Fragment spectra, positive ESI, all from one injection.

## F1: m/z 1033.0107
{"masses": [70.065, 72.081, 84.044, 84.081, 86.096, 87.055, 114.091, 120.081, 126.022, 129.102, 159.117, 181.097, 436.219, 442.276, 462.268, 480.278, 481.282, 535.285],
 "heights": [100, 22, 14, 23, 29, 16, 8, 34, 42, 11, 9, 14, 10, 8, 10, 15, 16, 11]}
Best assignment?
Small ions: 159.117 C12H15+, 129.102 C6H13N2O+, 120.081 C8H10N+, 114.091 C6H12NO+, 87.055 C3H7N2O+, 86.096 C5H12N+, 84.081 C5H10N+, 84.044 C4H6NO+, 72.081 C4H10N+, 70.065 C4H8N+. No confident formula. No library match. It comes off at 5.3 min.

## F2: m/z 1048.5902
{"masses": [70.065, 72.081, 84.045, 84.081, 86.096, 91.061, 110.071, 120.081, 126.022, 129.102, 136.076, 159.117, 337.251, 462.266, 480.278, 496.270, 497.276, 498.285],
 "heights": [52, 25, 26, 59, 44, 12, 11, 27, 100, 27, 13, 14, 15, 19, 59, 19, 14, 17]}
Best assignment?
Small ions: 159.117 C12H15+, 136.076 C8H10NO+, 129.102 C6H13N2O+, 120.081 C8H10N+, 110.071 C5H8N3+, 86.096 C5H12N+, 84.081 C5H10N+, 84.045 C4H6NO+, 72.081 C4H10N+, 70.065 C4H8N+. No confident formula. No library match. It comes off at 5.3 min.

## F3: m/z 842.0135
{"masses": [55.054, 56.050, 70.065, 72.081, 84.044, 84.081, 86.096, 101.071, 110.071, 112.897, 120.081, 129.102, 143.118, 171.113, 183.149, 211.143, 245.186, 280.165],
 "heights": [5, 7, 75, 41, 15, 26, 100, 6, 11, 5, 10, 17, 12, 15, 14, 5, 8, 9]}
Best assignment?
Small ions: 171.113 C8H15N2O2+, 143.118 C7H15N2O+, 129.102 C6H13N2O+, 120.081 C8H10N+, 110.071 C5H8N3+, 101.071 C4H9N2O+, 86.096 C5H12N+, 84.081 C5H10N+, 84.044 C4H6NO+, 72.081 C4H10N+, 70.065 C4H8N+, 56.050 C3H6N+. No confident formula. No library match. It comes off at 5.4 min.

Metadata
Species: Mus musculus
Mass spectrometer: Q Exactive
Material: duodenum
Extract: 70% methanol
Genotype: wild type
Data set: BAAT knockout mouse metabolome
